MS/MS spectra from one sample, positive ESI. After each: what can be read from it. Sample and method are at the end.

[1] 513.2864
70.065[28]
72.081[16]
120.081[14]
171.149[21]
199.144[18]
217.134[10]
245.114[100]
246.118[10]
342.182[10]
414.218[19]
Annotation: Low-mass fragments fit 171.149 C9H19N2O+, 72.081 C4H10N+, 70.065 C4H8N+. Retention time: 361 s.

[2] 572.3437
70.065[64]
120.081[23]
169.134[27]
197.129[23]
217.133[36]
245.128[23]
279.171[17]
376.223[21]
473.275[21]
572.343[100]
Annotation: Fragment formulas: 245.128 C14H17N2O2+, 217.133 C13H17N2O+, 197.129 C10H17N2O2+, 169.134 C9H17N2O+, 120.081 C8H10N+, 70.065 C4H8N+. Tentatively CC(C)CC(NC(=O)C(Cc1ccccc1)NC(=O)C1CCCN1C(=O)C1CCCN1C(=O)C(N)C(C)C)C(=O)O or a related isomer (C30H45N5O6, [M+H]+). Likely class: Polypeptides. (p = 0.62). Retention time: 362 s.
Possible structures for C30H45N5O6 [M+H]+ (probability): CC(C)CC(NC(=O)C(Cc1ccccc1)NC(=O)C1CCCN1C(=O)C1CCCN1C(=O)C(N)C(C)C)C(=O)O 0.62 | not listed 0.38

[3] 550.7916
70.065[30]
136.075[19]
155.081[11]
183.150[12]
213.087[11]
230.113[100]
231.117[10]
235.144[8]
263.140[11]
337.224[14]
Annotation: Low-mass fragments fit 136.075 C8H10NO+, 70.065 C4H8N+. Retention time: 362 s.

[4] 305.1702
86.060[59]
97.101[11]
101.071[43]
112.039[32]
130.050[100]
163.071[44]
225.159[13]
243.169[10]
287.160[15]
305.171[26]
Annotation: Mass differences fit H2O to 287.160. Fragments: 287.160 C13H23N2O5+, 163.071 C5H11N2O4+, 130.050 C5H8NO3+, 112.039 C5H6NO2+, 101.071 C4H9N2O+, 86.060 C4H8NO+. C13H25N2O6+; most likely C13H24N2O6 as [M+H]+. No structure assigned. (p = 0.73). Retention time: 363 s.

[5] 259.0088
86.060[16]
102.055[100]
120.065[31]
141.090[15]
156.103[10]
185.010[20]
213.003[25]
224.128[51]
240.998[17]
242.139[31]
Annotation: Mass differences fit H2O to 240.998, CH2O2 to 213.003, C2H2O3 to 185.010. Retention time: 364 s.

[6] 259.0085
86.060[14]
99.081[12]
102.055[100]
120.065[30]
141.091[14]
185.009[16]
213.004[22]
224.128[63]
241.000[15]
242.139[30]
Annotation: Mass differences fit CH2O2 to 213.004, C2H2O3 to 185.009. Retention time: 366 s.

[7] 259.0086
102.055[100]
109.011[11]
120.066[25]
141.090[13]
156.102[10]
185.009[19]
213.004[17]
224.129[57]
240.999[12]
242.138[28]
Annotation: Mass differences fit H2O to 240.999, CH2O2 to 213.004, C2H2O3 to 185.009. Retention time: 367 s.

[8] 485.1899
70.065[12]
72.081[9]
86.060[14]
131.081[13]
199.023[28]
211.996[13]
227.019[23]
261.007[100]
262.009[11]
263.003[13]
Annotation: Low-mass fragments fit 131.081 C5H11N2O2+, 86.060 C4H8NO+, 70.065 C4H8N+. Retention time: 373 s.

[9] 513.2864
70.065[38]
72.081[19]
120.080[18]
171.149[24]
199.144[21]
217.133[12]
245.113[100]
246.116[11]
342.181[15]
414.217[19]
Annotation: Low-mass fragments fit 120.080 C8H10N+, 72.081 C4H10N+, 70.065 C4H8N+. Retention time: 374 s.

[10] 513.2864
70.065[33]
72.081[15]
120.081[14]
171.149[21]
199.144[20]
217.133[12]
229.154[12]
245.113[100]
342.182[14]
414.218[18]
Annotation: Low-mass fragments fit 120.081 C8H10N+, 72.081 C4H10N+, 70.065 C4H8N+. Retention time: 375 s.

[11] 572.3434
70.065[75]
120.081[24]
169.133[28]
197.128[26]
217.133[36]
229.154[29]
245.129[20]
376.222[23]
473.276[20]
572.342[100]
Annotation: Assigned ions: 217.133 C13H17N2O+, 70.065 C4H8N+. Tentatively CC(C)CC(NC(=O)C(Cc1ccccc1)NC(=O)C1CCCN1C(=O)C1CCCN1C(=O)C(N)C(C)C)C(=O)O or a related isomer (C30H45N5O6, [M+H]+). (p = 0.61). Retention time: 376 s.
Possible structures for C30H45N5O6 [M+H]+ (probability): CC(C)CC(NC(=O)C(Cc1ccccc1)NC(=O)C1CCCN1C(=O)C1CCCN1C(=O)C(N)C(C)C)C(=O)O 0.61 | not listed 0.39

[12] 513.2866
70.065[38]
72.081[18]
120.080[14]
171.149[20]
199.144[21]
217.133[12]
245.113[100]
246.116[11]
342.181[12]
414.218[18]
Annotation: Low-mass fragments fit 120.080 C8H10N+, 72.081 C4H10N+, 70.065 C4H8N+. Retention time: 377 s.

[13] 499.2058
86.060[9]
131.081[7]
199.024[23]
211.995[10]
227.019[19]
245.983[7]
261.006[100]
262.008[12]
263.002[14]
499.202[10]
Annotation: Low-mass fragments fit 131.081 C5H11N2O2+, 86.060 C4H8NO+. Retention time: 378 s.

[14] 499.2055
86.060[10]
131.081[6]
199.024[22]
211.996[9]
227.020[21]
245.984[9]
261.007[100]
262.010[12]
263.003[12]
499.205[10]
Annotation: Low-mass fragments fit 131.081 C5H11N2O2+, 86.060 C4H8NO+. Retention time: 381 s.

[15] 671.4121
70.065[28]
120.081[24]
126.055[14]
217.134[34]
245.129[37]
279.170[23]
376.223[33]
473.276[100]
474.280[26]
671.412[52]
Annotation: Fragment formulas: 473.276 C25H37N4O5+, 376.223 C20H30N3O4+, 245.129 C14H17N2O2+, 217.134 C13H17N2O+. Tentatively CC(C)CC(NC(=O)C(Cc1ccccc1)NC(=O)C1CCCN1C(=O)C1CCCN1C(=O)C(NC(=O)C(N)C(C)C)C(C)C)C(=O)O or a related isomer (C35H54N6O7, [M+H]+). (p = 0.57). Retention time: 384 s.
Possible structures for C35H54N6O7 [M+H]+ (probability): CC(C)CC(NC(=O)C(Cc1ccccc1)NC(=O)C1CCCN1C(=O)C1CCCN1C(=O)C(NC(=O)C(N)C(C)C)C(C)C)C(=O)O 0.57 | CCC(C)C(NC(=O)C(Cc1ccccc1)NC(=O)C1CCCN1C(=O)C1CCCN1C(=O)C(NC(=O)C(N)C(C)C)C(C)C)C(=O)O (in silico) 0.05 | not listed 0.38

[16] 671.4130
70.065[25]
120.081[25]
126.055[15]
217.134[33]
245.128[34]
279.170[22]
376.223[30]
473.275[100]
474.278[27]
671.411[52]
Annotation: Fragments: 473.275 C25H37N4O5+, 245.128 C14H17N2O2+. Tentatively CC(C)CC(NC(=O)C(Cc1ccccc1)NC(=O)C1CCCN1C(=O)C1CCCN1C(=O)C(NC(=O)C(N)C(C)C)C(C)C)C(=O)O or a related isomer (C35H54N6O7, [M+H]+). Likely class: Polypeptides. (p = 0.57). Retention time: 386 s.
Possible structures for C35H54N6O7 [M+H]+ (probability): CC(C)CC(NC(=O)C(Cc1ccccc1)NC(=O)C1CCCN1C(=O)C1CCCN1C(=O)C(NC(=O)C(N)C(C)C)C(C)C)C(=O)O 0.57 | CCC(C)C(NC(=O)C(Cc1ccccc1)NC(=O)C1CCCN1C(=O)C1CCCN1C(=O)C(NC(=O)C(N)C(C)C)C(C)C)C(=O)O (in silico) 0.05 | not listed 0.38

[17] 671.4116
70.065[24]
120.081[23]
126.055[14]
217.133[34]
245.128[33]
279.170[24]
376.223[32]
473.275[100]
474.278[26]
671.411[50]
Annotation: Tentatively CC(C)CC(NC(=O)C(Cc1ccccc1)NC(=O)C1CCCN1C(=O)C1CCCN1C(=O)C(NC(=O)C(N)C(C)C)C(C)C)C(=O)O or a related isomer (C35H54N6O7, [M+H]+). Likely class: Polypeptides. (p = 0.57). Retention time: 387 s.
Possible structures for C35H54N6O7 [M+H]+ (probability): CC(C)CC(NC(=O)C(Cc1ccccc1)NC(=O)C1CCCN1C(=O)C1CCCN1C(=O)C(NC(=O)C(N)C(C)C)C(C)C)C(=O)O 0.57 | CCC(C)C(NC(=O)C(Cc1ccccc1)NC(=O)C1CCCN1C(=O)C1CCCN1C(=O)C(NC(=O)C(N)C(C)C)C(C)C)C(=O)O (in silico) 0.05 | not listed 0.38

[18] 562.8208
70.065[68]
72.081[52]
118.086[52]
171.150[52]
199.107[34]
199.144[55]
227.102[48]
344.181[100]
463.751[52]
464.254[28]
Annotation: Low-mass fragments fit 171.150 C9H19N2O+, 118.086 C5H12NO2+, 70.065 C4H8N+. Retention time: 388 s.

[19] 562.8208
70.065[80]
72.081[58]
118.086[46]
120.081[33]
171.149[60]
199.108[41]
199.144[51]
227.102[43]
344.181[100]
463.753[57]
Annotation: Low-mass fragments fit 118.086 C5H12NO2+, 72.081 C4H10N+, 70.065 C4H8N+. Retention time: 389 s.

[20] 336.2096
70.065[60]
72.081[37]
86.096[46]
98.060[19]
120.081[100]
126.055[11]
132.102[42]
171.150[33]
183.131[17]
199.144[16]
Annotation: Low-mass fragments fit 120.081 C8H10N+, 86.096 C5H12N+, 70.065 C4H8N+. Formula candidates: C18H30N3OS+ 0.11. Retention time: 393 s.

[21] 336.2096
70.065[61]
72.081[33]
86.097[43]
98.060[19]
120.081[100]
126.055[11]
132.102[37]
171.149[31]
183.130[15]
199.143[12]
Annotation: Low-mass fragments fit 120.081 C8H10N+, 86.097 C5H12N+, 70.065 C4H8N+. Formula candidates: C18H30N3OS+ 0.16. Retention time: 396 s.

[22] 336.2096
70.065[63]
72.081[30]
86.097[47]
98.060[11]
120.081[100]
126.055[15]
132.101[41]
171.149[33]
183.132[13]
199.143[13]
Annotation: Low-mass fragments fit 120.081 C8H10N+, 86.097 C5H12N+, 70.065 C4H8N+. Formula candidates: C18H30N3OS+ 0.46. Retention time: 397 s.

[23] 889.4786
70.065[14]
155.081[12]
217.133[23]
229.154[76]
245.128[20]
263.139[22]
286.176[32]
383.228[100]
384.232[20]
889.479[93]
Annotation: Fragments: 263.139 C14H19N2O3+, 229.154 C11H21N2O3+, 217.133 C13H17N2O+. Tentatively CCC(C)C(NC(=O)C1CCCN1C(=O)CNC(=O)C1CCCN1C(=O)C(Cc1ccccc1)NC(=O)C1CCCN1C(=O)C(Cc1ccc(O)cc1)NC(=O)C(N)C(C)C)C(=O)O or a related isomer (C46H64N8O10, [M+H]+). Likely class: Carboxylic acids and derivatives. (p = 0.51). Retention time: 398 s.
Possible structures for C46H64N8O10 [M+H]+ (probability): CCC(C)C(NC(=O)C1CCCN1C(=O)CNC(=O)C1CCCN1C(=O)C(Cc1ccccc1)NC(=O)C1CCCN1C(=O)C(Cc1ccc(O)cc1)NC(=O)C(N)C(C)C)C(=O)O 0.38 | not listed 0.62

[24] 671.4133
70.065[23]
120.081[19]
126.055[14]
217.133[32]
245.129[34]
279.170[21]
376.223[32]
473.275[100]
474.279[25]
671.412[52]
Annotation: Fragment formulas: 473.275 C25H37N4O5+, 245.129 C14H17N2O2+. Tentatively CC(C)CC(NC(=O)C(Cc1ccccc1)NC(=O)C1CCCN1C(=O)C1CCCN1C(=O)C(NC(=O)C(N)C(C)C)C(C)C)C(=O)O or a related isomer (C35H54N6O7, [M+H]+). Likely class: Polypeptides. (p = 0.58). Retention time: 399 s.
Possible structures for C35H54N6O7 [M+H]+ (probability): CC(C)CC(NC(=O)C(Cc1ccccc1)NC(=O)C1CCCN1C(=O)C1CCCN1C(=O)C(NC(=O)C(N)C(C)C)C(C)C)C(=O)O 0.58 | CCC(C)C(NC(=O)C(Cc1ccccc1)NC(=O)C1CCCN1C(=O)C1CCCN1C(=O)C(NC(=O)C(N)C(C)C)C(C)C)C(=O)O (in silico) 0.05 | not listed 0.37

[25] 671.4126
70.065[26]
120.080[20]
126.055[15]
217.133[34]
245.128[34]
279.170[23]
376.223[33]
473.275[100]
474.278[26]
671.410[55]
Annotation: Main product ions: 473.275 C25H37N4O5+, 376.223 C20H30N3O4+, 245.128 C14H17N2O2+, 217.133 C13H17N2O+. Tentatively CC(C)CC(NC(=O)C(Cc1ccccc1)NC(=O)C1CCCN1C(=O)C1CCCN1C(=O)C(NC(=O)C(N)C(C)C)C(C)C)C(=O)O or a related isomer (C35H54N6O7, [M+H]+). Likely class: Polypeptides. (p = 0.57). Retention time: 400 s.
Possible structures for C35H54N6O7 [M+H]+ (probability): CC(C)CC(NC(=O)C(Cc1ccccc1)NC(=O)C1CCCN1C(=O)C1CCCN1C(=O)C(NC(=O)C(N)C(C)C)C(C)C)C(=O)O 0.57 | CCC(C)C(NC(=O)C(Cc1ccccc1)NC(=O)C1CCCN1C(=O)C1CCCN1C(=O)C(NC(=O)C(N)C(C)C)C(C)C)C(=O)O (in silico) 0.05 | not listed 0.38

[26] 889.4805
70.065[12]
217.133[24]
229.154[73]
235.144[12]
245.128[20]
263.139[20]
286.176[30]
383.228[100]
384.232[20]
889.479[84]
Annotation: Assigned ions: 286.176 C13H24N3O4+, 229.154 C11H21N2O3+. Tentatively CCC(C)C(NC(=O)C1CCCN1C(=O)CNC(=O)C1CCCN1C(=O)C(Cc1ccccc1)NC(=O)C1CCCN1C(=O)C(Cc1ccc(O)cc1)NC(=O)C(N)C(C)C)C(=O)O or a related isomer (C46H64N8O10, [M+H]+). Likely class: Carboxylic acids and derivatives. (p = 0.51). Retention time: 401 s.
Possible structures for C46H64N8O10 [M+H]+ (probability): CCC(C)C(NC(=O)C1CCCN1C(=O)CNC(=O)C1CCCN1C(=O)C(Cc1ccccc1)NC(=O)C1CCCN1C(=O)C(Cc1ccc(O)cc1)NC(=O)C(N)C(C)C)C(=O)O 0.38 | not listed 0.62

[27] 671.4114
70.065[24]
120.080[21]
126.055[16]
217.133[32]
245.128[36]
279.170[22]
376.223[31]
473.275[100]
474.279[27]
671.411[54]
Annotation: Peaks explained: 473.275 C25H37N4O5+, 245.128 C14H17N2O2+, 217.133 C13H17N2O+. Tentatively CC(C)CC(NC(=O)C(Cc1ccccc1)NC(=O)C1CCCN1C(=O)C1CCCN1C(=O)C(NC(=O)C(N)C(C)C)C(C)C)C(=O)O or a related isomer (C35H54N6O7, [M+H]+). Likely class: Polypeptides. (p = 0.57). Retention time: 401 s.
Possible structures for C35H54N6O7 [M+H]+ (probability): CC(C)CC(NC(=O)C(Cc1ccccc1)NC(=O)C1CCCN1C(=O)C1CCCN1C(=O)C(NC(=O)C(N)C(C)C)C(C)C)C(=O)O 0.57 | CCC(C)C(NC(=O)C(Cc1ccccc1)NC(=O)C1CCCN1C(=O)C1CCCN1C(=O)C(NC(=O)C(N)C(C)C)C(C)C)C(=O)O (in silico) 0.05 | not listed 0.38

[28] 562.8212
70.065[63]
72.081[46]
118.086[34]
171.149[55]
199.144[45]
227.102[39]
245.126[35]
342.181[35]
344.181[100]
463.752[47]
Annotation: Low-mass fragments fit 171.149 C9H19N2O+, 72.081 C4H10N+, 70.065 C4H8N+. Retention time: 403 s.

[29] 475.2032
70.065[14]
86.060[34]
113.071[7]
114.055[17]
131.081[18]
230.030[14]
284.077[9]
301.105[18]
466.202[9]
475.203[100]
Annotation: Low-mass fragments fit 131.081 C5H11N2O2+, 114.055 C5H8NO2+, 86.060 C4H8NO+. Formula candidates: C20H27N8O6+ 0.14. Retention time: 403 s.

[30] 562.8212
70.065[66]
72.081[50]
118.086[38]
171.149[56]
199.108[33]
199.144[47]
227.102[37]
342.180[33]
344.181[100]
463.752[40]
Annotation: Low-mass fragments fit 118.086 C5H12NO2+, 72.081 C4H10N+, 70.065 C4H8N+. Retention time: 404 s.

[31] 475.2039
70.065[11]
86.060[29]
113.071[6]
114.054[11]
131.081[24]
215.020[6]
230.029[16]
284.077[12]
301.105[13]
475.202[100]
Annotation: Low-mass fragments fit 131.081 C5H11N2O2+, 86.060 C4H8NO+, 70.065 C4H8N+. Formula candidates: C22H32N2NaO8+ 0.18. Retention time: 404 s.

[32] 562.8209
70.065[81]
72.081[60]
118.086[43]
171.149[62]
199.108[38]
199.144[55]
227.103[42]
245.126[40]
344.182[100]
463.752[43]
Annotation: Low-mass fragments fit 118.086 C5H12NO2+, 72.081 C4H10N+, 70.065 C4H8N+. Retention time: 405 s.

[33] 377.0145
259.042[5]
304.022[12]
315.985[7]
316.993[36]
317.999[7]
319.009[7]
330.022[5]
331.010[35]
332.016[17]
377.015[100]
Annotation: Mass differences fit CH2O2 to 331.010, C2H4O2 to 316.993. Retention time: 408 s.

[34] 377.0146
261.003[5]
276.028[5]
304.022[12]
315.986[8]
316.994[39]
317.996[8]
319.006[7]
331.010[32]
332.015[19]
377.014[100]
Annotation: Mass differences fit CH2O2 to 331.010, C2H4O2 to 316.994. Retention time: 410 s.

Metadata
Organism or sample type: Burkholderia cenocepacia
Mass spectrometer: impact II
Preparation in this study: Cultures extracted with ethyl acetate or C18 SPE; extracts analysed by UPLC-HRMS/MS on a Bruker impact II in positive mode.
Strain: K56-2
Extract: C18 SPE
Medium: M9 minimal medium
Method: positive mode, impact II
Genotype: hmgA mutant (pyomelanin-producing)
Data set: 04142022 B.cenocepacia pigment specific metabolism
